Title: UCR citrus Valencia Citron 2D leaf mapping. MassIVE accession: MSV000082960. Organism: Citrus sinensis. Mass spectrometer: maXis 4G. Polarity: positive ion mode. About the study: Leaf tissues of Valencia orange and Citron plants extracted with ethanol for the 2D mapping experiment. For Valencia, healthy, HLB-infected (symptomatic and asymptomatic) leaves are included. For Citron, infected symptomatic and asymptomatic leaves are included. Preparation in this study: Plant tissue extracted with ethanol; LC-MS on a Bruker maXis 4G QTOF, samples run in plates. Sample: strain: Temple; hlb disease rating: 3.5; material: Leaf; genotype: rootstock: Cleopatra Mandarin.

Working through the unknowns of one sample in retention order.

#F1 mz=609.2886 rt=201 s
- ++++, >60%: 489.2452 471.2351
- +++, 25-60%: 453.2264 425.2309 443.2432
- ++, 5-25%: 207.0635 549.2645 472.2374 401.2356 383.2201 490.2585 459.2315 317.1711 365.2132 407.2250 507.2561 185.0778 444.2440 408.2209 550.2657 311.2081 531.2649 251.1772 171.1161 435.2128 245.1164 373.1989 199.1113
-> Ion formula probably C31H45O12+. This scan alone may not settle the call. (p = 0.65).
Fragment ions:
- 171.1161 C13H15+
- 207.0635 C11H11O4+
- 251.1772 C19H23+
- 317.1711 C19H25O4+
- 365.2132 C17H33O8+
- 373.1989 C22H29O5+
- 401.2356 C17H37O10+
- 407.2250 C19H35O9+
- 443.2432 C19H39O11+
- 459.2315 C26H35O7+
- 471.2351 C27H35O7+
- 489.2452 C27H37O8+
- 507.2561 C27H39O9+
- 549.2645 C29H41O10+ loss of C2H4O2

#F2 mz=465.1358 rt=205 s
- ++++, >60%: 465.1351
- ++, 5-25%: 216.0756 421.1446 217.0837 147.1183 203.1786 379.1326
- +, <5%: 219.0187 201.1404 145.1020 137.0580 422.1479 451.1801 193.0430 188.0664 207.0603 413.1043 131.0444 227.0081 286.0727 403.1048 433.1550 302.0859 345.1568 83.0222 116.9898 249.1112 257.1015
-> Losses from the precursor: CO2 to 421.1446. Formula: undetermined. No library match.

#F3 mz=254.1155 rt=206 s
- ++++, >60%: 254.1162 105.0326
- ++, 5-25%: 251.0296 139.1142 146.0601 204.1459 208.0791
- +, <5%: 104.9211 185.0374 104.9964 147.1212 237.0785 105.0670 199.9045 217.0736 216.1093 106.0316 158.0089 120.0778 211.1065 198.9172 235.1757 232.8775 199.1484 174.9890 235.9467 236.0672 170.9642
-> Ion formula probably C16H16NO2+. (p = 0.84).
Fragment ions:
- 105.0326 C7H5O+
- 254.1162 C16H16NO2+ (precursor)

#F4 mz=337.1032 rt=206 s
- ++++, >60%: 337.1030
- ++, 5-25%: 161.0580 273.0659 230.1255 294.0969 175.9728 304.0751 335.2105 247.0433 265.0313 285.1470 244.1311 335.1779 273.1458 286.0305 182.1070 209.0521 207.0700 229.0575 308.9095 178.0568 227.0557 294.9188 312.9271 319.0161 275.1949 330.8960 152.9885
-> Ion formula probably C20H17O5+. This scan alone may not settle the call.

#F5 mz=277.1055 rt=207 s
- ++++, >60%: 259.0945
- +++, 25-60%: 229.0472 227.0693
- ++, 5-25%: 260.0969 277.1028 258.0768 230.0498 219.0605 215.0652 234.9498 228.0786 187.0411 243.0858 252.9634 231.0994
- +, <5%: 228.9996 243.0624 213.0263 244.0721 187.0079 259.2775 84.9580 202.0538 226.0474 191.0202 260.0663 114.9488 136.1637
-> Likely formula C15H16O5 ([M+H]+, ion C15H17O5+). This scan alone may not settle the call. (p = 0.78).
Fragment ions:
- 227.0693 C14H11O3+ loss of CH6O2
- 229.0472 C13H9O4+ loss of C2H8O
- 231.0994 C14H15O3+ loss of CH2O2
- 243.0624 C14H11O4+ loss of CH6O
- 259.0945 C15H15O4+ loss of H2O
- 277.1028 C15H17O5+ (precursor)
Candidates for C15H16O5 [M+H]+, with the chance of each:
- Ascochitine, CCC(C)c1occ2c(O)c(C(=O)O)c(=O)cc-2c1C 0.08
- COc1c2c(cc3ccc(=O)oc13)CC(O)C(C)(C)O2 0.08
- something else 0.84

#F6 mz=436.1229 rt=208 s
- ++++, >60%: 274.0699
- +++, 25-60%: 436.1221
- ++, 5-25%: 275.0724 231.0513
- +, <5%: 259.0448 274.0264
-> Composition C20H22NO10+; not identified further.

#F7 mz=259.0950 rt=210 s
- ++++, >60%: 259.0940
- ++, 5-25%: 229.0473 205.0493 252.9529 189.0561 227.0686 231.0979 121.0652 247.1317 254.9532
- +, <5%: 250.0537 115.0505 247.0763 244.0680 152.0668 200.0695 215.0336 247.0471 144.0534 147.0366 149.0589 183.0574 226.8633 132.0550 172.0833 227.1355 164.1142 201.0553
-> Ion formula probably C15H15O4+.

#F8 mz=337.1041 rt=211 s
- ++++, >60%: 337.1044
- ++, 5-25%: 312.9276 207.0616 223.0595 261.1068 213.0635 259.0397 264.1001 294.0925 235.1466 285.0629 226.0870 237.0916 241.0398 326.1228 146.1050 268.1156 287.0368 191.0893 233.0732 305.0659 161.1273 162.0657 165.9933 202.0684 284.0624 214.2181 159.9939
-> Ion formula probably C20H17O5+. This scan alone may not settle the call.

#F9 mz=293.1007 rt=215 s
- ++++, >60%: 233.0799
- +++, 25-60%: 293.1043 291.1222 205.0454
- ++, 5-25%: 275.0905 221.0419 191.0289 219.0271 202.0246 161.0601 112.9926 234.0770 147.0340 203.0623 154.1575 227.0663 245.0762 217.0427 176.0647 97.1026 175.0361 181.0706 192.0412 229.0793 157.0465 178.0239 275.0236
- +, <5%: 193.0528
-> Ion formula probably C15H17O6+.

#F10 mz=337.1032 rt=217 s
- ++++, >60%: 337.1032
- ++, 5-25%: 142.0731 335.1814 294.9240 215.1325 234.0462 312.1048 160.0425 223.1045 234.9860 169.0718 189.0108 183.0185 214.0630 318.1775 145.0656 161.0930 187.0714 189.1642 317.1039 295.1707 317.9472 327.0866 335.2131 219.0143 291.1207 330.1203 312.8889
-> Ion formula probably C20H17O5+. This scan alone may not settle the call.

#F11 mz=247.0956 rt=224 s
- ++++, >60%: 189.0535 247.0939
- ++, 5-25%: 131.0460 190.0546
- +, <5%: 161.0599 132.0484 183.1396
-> Likely formula C14H14O4 ([M+H]+, ion C14H15O4+). This scan alone may not settle the call. (p = 0.77).
Fragment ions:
- 189.0535 C11H9O3+ loss of C3H6O
- 247.0939 C14H15O4+ (precursor)
Candidates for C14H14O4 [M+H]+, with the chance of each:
- Diallyl phthalate, C=CCOC(=O)c1ccccc1C(=O)OCC=C 0.18
- 7-methoxy-8-(3-oxobutyl)chromen-2-one, COc1ccc2ccc(=O)oc2c1CCC(C)=O 0.07
- 8-methoxy-3-methylidene-4-(2-oxopropyl)-4H-chromen-2-one, C=C1C(=O)Oc2c(OC)cccc2C1CC(C)=O 0.03
- something else 0.72

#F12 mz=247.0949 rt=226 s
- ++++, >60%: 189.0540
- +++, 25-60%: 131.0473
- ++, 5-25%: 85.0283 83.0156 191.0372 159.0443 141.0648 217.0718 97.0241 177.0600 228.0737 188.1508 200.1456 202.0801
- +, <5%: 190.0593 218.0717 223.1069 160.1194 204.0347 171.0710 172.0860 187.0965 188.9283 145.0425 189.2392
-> By mass alone: 141.0648 C6H9N2O2+, 85.0283 C4H5O2+. Formula: undetermined. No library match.

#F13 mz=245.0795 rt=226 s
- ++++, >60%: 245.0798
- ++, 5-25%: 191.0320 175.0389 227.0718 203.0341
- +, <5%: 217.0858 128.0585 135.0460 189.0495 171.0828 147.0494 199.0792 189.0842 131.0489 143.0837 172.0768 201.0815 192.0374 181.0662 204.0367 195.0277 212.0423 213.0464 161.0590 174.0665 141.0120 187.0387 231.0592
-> Composition C14H13O4+; not identified further. This scan alone may not settle the call.

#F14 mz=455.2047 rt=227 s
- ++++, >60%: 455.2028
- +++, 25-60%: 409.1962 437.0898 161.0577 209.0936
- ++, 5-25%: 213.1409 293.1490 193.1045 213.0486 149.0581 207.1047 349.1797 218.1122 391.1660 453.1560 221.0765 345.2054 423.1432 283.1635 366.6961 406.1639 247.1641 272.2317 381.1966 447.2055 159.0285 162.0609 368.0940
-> Ion formula probably C26H31O7+. This scan alone may not settle the call.

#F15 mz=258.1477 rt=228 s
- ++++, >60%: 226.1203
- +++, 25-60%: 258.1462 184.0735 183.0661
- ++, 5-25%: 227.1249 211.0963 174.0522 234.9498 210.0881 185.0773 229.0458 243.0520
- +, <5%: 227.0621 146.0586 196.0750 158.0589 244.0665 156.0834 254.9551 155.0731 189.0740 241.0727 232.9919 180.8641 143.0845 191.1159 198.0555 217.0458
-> Likely formula C16H19NO2 ([M+H]+, ion C16H20NO2+). (p = 0.71).
Fragment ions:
- 183.0661 C12H9NO+•
- 184.0735 C12H10NO+ loss of C4H10O
- 211.0963 C14H13NO+•
- 226.1203 C15H16NO+ loss of CH4O
- 258.1462 C16H20NO2+ (precursor)

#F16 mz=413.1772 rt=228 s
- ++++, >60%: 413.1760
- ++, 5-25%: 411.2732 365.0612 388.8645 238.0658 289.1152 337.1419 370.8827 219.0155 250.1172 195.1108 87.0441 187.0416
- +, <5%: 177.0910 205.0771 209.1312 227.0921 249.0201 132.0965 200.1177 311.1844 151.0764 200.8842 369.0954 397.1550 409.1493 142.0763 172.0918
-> Ion formula probably C18H30NaO9+. This scan alone may not settle the call.

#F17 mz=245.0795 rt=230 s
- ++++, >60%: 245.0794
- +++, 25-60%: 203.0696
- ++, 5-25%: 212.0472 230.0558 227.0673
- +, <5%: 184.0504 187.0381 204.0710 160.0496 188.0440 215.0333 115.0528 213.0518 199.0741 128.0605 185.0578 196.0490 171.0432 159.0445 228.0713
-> Composition C14H13O4+; not identified further. This scan alone may not settle the call.

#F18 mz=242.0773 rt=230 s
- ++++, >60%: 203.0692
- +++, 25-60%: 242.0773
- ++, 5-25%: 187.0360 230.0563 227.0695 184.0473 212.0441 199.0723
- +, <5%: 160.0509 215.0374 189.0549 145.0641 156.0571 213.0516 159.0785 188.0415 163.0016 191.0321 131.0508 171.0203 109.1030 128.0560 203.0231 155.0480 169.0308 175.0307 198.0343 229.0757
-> Ion formula probably C12H13NNaO3+. This scan alone may not settle the call. (p = 0.75).
Fragment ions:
- 145.0641 C10H9O+ loss of C2H4NNaO2
- 159.0785 C11H11O+ loss of CH2NNaO2
- 184.0473 C10H9NaO2+•
- 203.0692 C12H11O3+ loss of H2NNa
- 242.0773 C12H13NNaO3+ (precursor)

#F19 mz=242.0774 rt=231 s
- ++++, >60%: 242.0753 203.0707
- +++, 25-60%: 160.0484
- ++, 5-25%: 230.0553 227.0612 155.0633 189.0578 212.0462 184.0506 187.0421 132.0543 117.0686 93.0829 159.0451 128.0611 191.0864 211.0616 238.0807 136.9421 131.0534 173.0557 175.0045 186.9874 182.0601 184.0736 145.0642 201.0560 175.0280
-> Ion formula probably C12H13NNaO3+. This scan alone may not settle the call.
